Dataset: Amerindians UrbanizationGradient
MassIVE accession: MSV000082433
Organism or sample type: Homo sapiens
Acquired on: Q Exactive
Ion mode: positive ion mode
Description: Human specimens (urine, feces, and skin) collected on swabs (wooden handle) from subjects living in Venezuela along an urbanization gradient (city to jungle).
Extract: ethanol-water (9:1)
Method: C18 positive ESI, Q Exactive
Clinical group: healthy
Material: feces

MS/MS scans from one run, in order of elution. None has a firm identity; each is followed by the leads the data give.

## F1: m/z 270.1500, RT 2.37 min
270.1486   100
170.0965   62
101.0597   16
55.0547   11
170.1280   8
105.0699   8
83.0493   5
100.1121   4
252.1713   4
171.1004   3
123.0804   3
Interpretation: C17H20NO2+; most likely C17H20NO2 as [M]+. No structure assigned. (p = 0.73).
Chance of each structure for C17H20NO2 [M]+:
- O=C(O)CCCC[n+]1ccc(Cc2ccccc2)cc1 (in silico) (9%)
- O=C(O)CCCC[n+]1cccc(Cc2ccccc2)c1 (in silico) (8%)
- other (83%)
Annotated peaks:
- 55.0547 C4H7+
- 83.0493 C5H7O+ loss of C12H13NO
- 100.1121 C6H14N+ loss of C11H6O2
- 101.0597 C5H9O2+ loss of C12H11N
- 105.0699 C8H9+ loss of C9H11NO2
- 123.0804 C8H11O+ loss of C9H9NO
- 170.0965 C12H12N+ loss of C5H8O2
- 270.1486 C17H20NO2+ precursor

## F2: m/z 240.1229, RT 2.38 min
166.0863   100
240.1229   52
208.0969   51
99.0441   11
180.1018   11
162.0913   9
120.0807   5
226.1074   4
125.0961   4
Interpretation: C12H18NO4+; most likely C12H17NO4 as [M+H]+. No structure assigned. (p = 0.90).
Annotated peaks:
- 99.0441 C5H7O2+ loss of C7H11NO2
- 120.0807 C8H10N+ loss of C4H8O4
- 162.0913 C10H12NO+ loss of C2H6O3
- 166.0863 C9H12NO2+ loss of C3H6O2
- 180.1018 C10H14NO2+ loss of C2H4O2
- 208.0969 C11H14NO3+ loss of CH4O
- 226.1074 C11H16NO4+ loss of CH2
- 240.1229 C12H18NO4+ precursor

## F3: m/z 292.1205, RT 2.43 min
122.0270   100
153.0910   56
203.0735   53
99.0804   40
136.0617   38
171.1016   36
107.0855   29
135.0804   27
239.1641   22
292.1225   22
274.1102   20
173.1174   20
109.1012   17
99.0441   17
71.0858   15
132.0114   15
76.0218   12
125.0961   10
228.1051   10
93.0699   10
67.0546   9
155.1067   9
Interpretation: C12H22NO5S+; most likely C12H21NO5S as [M+H]+. No structure assigned. (p = 0.85).
Annotated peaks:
- 67.0546 C5H7+
- 71.0858 C5H11+
- 76.0218 C2H6NS+
- 93.0699 C7H9+ loss of C5H13NO5S
- 99.0441 C5H7O2+ loss of C7H15NO3S
- 99.0804 C6H11O+ loss of C6H11NO4S
- 107.0855 C8H11+ loss of C4H11NO5S
- 109.1012 C8H13+ loss of C4H9NO5S
- 122.0270 C3H8NO2S+ loss of C9H14O3
- 132.0114 C4H6NO2S+ loss of C8H16O3
- 135.0804 C9H11O+ loss of C3H11NO4S
- 153.0910 C9H13O2+ loss of C3H9NO3S
- 155.1067 C9H15O2+ loss of C3H7NO3S
- 171.1016 C9H15O3+ loss of C3H7NO2S
- 173.1174 C9H17O3+ loss of C3H5NO2S
- 203.0735 C9H15O3S+ loss of C3H7NO2
- 228.1051 C11H18NO2S+ loss of CH2O2 + H2O
- 274.1102 C12H20NO4S+ loss of H2O
- 292.1225 C12H22NO5S+ precursor

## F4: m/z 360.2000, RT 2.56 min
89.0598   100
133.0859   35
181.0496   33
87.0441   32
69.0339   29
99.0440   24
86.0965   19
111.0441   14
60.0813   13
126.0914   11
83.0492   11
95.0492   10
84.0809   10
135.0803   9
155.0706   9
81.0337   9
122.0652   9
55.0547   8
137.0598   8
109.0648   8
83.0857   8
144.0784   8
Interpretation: Tentative composition C17H30NO7+. This ion alone may not settle the call. (p = 0.57).
Annotated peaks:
- 55.0547 C4H7+
- 60.0813 C3H10N+
- 69.0339 C4H5O+
- 81.0337 C5H5O+
- 83.0492 C5H7O+
- 83.0857 C6H11+
- 84.0809 C5H10N+
- 86.0965 C5H12N+
- 87.0441 C4H7O2+
- 89.0598 C4H9O2+
- 95.0492 C6H7O+
- 99.0440 C5H7O2+
- 109.0648 C7H9O+
- 111.0441 C6H7O2+
- 126.0914 C7H12NO+
- 133.0859 C6H13O3+
- 135.0803 C9H11O+
- 137.0598 C8H9O2+
- 155.0706 C8H11O3+
- 181.0496 C9H9O4+ loss of C8H21NO3

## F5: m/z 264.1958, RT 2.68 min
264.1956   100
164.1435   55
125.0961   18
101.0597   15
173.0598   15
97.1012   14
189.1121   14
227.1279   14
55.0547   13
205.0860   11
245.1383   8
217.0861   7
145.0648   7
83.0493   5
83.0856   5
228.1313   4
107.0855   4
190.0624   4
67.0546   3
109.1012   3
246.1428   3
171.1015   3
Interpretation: Tentative composition C16H26NO2+. (p = 0.70).
Annotated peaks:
- 55.0547 C4H7+
- 67.0546 C5H7+ loss of C11H19NO2
- 83.0493 C5H7O+ loss of C11H19NO
- 83.0856 C6H11+ loss of C10H15NO2
- 97.1012 C7H13+ loss of C9H13NO2
- 101.0597 C5H9O2+ loss of C11H17N
- 107.0855 C8H11+ loss of C8H15NO2
- 109.1012 C8H13+ loss of C8H13NO2
- 145.0648 C10H9O+ loss of C6H17NO
- 164.1435 C11H18N+ loss of C5H8O2
- 264.1956 C16H26NO2+ precursor

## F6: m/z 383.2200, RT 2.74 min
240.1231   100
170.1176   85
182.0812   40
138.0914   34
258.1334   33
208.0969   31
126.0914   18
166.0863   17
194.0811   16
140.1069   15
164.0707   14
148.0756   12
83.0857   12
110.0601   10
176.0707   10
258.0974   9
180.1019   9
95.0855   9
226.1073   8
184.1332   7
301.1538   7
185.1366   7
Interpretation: By mass alone: 95.0855 C7H11+, 83.0857 C6H11+.

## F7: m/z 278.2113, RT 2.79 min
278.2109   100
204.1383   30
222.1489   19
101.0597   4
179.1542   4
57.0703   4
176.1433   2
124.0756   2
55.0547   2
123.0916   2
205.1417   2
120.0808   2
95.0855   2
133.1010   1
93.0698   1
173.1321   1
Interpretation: C17H28NO2+; most likely C17H27NO2 as [M+H]+. No structure assigned. (p = 0.90).
Annotated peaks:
- 55.0547 C4H7+
- 57.0703 C4H9+
- 93.0698 C7H9+ loss of C10H19NO2
- 95.0855 C7H11+ loss of C10H17NO2
- 101.0597 C5H9O2+ loss of C12H19N
- 120.0808 C8H10N+ loss of C9H18O2
- 124.0756 C7H10NO+ loss of C10H18O
- 133.1010 C10H13+ loss of C7H15NO2
- 173.1321 C13H17+ loss of C4H11NO2
- 176.1433 C12H18N+ loss of C5H10O2
- 204.1383 C13H18NO+ loss of C4H10O
- 222.1489 C13H20NO2+ loss of C4H8
- 278.2109 C17H28NO2+ precursor

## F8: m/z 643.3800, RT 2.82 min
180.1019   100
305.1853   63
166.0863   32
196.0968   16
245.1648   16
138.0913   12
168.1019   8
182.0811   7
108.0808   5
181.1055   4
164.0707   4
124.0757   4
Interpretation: Ranked ion formulas (unconfirmed): C32H55N2O11+, score 0.09.

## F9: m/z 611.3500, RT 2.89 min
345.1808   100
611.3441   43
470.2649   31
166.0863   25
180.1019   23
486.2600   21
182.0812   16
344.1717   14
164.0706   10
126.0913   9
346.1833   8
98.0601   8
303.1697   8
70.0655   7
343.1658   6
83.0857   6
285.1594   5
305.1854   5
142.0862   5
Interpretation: By mass alone: 83.0857 C6H11+, 70.0655 C4H8N+.

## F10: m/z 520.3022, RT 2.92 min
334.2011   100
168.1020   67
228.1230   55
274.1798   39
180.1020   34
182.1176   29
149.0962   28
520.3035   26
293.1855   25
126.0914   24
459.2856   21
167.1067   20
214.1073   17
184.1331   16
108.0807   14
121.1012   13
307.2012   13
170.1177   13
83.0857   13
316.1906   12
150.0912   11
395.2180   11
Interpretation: Ranked ion formulas (unconfirmed): C25H47NO8P+, score 0.28. By mass alone: 108.0807 C7H10N+, 83.0857 C6H11+.

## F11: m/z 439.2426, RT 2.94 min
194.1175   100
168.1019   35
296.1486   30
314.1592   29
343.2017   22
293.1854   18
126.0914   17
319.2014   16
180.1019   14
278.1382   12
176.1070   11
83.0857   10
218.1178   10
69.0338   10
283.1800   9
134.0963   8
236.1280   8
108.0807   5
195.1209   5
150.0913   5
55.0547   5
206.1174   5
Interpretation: Ranked ion formulas (unconfirmed): C22H35N2O7+, score 0.69. The first would be C22H34N2O7 as [M+H]+. Under C22H35N2O7+: fragments: 343.2017 C20H27N2O3+, 319.2014 C18H27N2O3+, 314.1592 C15H24NO6+, 296.1486 C15H22NO5+, 293.1854 C16H25N2O3+, 278.1382 C15H20NO4+, 236.1280 C13H18NO3+, 218.1178 C13H16NO2+, 206.1174 C12H16NO2+, 194.1175 C11H16NO2+, 180.1019 C10H14NO2+, 176.1070 C11H14NO+, 168.1019 C9H14NO2+, 150.0913 C9H12NO+, 134.0963 C9H12N+, 126.0914 C7H12NO+, 108.0807 C7H10N+, 83.0857 C6H11+, 69.0338 C4H5O+, 55.0547 C4H7+. Precursor loses C6H10O4 to 293.1854.

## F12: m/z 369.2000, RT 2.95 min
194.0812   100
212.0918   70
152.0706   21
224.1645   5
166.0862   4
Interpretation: Ranked ion formulas (unconfirmed): C18H29N2O6+, score 0.18.

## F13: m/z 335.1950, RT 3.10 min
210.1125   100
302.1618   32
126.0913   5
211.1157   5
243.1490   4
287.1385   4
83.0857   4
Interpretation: Tentative composition C18H27N2O4+. (p = 0.51).
Annotated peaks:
- 83.0857 C6H11+
- 126.0913 C7H12NO+
- 210.1125 C11H16NO3+ loss of C7H11NO
- 243.1490 C15H19N2O+ loss of C3H8O3
- 287.1385 C16H19N2O3+ loss of C2H8O
- 302.1618 C17H22N2O3+•

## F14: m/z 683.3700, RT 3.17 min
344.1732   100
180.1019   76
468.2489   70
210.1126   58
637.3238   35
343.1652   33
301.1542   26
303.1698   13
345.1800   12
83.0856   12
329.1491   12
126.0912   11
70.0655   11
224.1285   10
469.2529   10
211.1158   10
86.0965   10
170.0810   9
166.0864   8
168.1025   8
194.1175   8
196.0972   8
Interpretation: By mass alone: 86.0965 C5H12N+, 83.0856 C6H11+, 70.0655 C4H8N+.

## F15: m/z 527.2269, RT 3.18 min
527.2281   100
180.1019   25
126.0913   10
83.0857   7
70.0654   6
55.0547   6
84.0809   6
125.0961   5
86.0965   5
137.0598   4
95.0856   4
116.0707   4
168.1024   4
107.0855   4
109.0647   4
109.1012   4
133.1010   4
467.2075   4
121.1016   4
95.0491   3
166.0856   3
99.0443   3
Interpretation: Precursor loses C2H4O2 to 467.2075. By mass alone: 133.1010 C10H13+, 116.0707 C5H10NO2+, 109.1012 C8H13+, 107.0855 C8H11+, 95.0856 C7H11+, 86.0965 C5H12N+, 84.0809 C5H10N+, 83.0857 C6H11+, 70.0654 C4H8N+, 55.0547 C4H7+. Possible markers: 86.0965 (leucine or isoleucine immonium), 84.0809 (lysine or pipecolate immonium), 70.0654 (proline immonium).

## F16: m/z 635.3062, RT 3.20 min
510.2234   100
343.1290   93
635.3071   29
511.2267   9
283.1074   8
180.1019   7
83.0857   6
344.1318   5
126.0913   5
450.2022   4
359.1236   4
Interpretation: C34H43N4O8+; most likely C34H42N4O8 as [M+H]+. No structure assigned. This scan alone may not settle the call. (p = 0.87).
Annotated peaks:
- 83.0857 C6H11+
- 126.0913 C7H12NO+
- 180.1019 C10H14NO2+
- 283.1074 C16H15N2O3+
- 343.1290 C18H19N2O5+
- 359.1236 C18H19N2O6+
- 450.2022 C25H28N3O5+ loss of C9H15NO3
- 510.2234 C27H32N3O7+ loss of C7H11NO
- 635.3071 C34H43N4O8+ precursor

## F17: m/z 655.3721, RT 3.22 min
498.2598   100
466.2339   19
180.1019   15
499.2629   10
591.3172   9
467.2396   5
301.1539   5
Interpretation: Tentative composition C35H51N4O8+. (p = 0.70).
Annotated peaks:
- 180.1019 C10H14NO2+
- 301.1539 C17H21N2O3+
- 466.2339 C26H32N3O5+ loss of C9H19NO3
- 498.2598 C27H36N3O6+ loss of C8H15NO2
- 591.3172 C33H43N4O6+ loss of C2H8O2

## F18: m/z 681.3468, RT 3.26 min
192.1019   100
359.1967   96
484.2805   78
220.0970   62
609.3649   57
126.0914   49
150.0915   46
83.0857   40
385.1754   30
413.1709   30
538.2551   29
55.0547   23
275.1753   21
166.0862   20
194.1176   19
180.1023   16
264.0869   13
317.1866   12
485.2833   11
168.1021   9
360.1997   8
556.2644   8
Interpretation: By mass alone: 83.0857 C6H11+, 55.0547 C4H7+.

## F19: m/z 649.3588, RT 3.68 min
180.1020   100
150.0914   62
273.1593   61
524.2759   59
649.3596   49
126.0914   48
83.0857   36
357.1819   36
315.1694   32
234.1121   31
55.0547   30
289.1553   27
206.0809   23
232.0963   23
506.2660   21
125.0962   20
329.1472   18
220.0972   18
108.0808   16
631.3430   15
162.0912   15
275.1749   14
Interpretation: C36H49N4O7+; most likely C36H48N4O7 as [M+H]+. No structure assigned. (p = 0.82).
Annotated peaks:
- 55.0547 C4H7+
- 83.0857 C6H11+
- 108.0808 C7H10N+
- 126.0914 C7H12NO+
- 150.0914 C9H12NO+
- 162.0912 C10H12NO+
- 180.1020 C10H14NO2+
- 206.0809 C11H12NO3+
- 220.0972 C12H14NO3+
- 232.0963 C13H14NO3+
- 234.1121 C13H16NO3+
- 273.1593 C16H21N2O2+
- 275.1749 C16H23N2O2+
- 289.1553 C16H21N2O3+
- 315.1694 C18H23N2O3+
- 357.1819 C20H25N2O4+
- 649.3596 C36H49N4O7+ precursor

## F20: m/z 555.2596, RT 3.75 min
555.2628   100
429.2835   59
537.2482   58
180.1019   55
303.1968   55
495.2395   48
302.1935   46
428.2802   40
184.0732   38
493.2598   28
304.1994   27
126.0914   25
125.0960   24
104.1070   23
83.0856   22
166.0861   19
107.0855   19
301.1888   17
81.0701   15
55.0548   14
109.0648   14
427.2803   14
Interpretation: Precursor loses H2O to 537.2482, C2H4O2 to 495.2395. By mass alone: 107.0855 C8H11+, 104.1070 C5H14NO+, 83.0856 C6H11+, 81.0701 C6H9+, 55.0548 C4H7+. Possible markers: 104.1070 (choline).

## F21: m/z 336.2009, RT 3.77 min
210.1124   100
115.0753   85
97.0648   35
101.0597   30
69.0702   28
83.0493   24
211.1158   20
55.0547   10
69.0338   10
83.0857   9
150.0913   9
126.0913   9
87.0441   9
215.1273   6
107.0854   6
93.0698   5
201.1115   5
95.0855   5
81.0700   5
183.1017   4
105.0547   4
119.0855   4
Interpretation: C15H30NO7+; most likely C15H26O7 as [M+NH4]+. No structure assigned. This scan alone may not settle the call. (p = 0.74).
Annotated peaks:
- 55.0547 C4H7+
- 69.0338 C4H5O+
- 69.0702 C5H9+
- 81.0700 C6H9+
- 83.0493 C5H7O+
- 83.0857 C6H11+
- 87.0441 C4H7O2+
- 93.0698 C7H9+
- 95.0855 C7H11+
- 97.0648 C6H9O+
- 101.0597 C5H9O2+
- 105.0547 C4H9O3+
- 107.0854 C8H11+
- 115.0753 C6H11O2+
- 119.0855 C9H11+
- 150.0913 C9H12NO+ loss of C6H18O6
- 183.1017 C10H15O3+ loss of C5H15NO4
- 201.1115 C10H17O4+ loss of C5H13NO3
- 215.1273 C11H19O4+ loss of C4H11NO3

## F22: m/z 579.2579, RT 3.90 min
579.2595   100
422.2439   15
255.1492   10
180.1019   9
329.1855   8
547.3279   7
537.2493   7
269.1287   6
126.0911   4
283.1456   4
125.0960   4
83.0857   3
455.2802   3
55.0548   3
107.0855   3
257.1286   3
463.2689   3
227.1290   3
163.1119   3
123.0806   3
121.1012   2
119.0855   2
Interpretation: Precursor loses C2H2O to 537.2493. By mass alone: 119.0855 C9H11+, 107.0855 C8H11+, 83.0857 C6H11+, 55.0548 C4H7+.
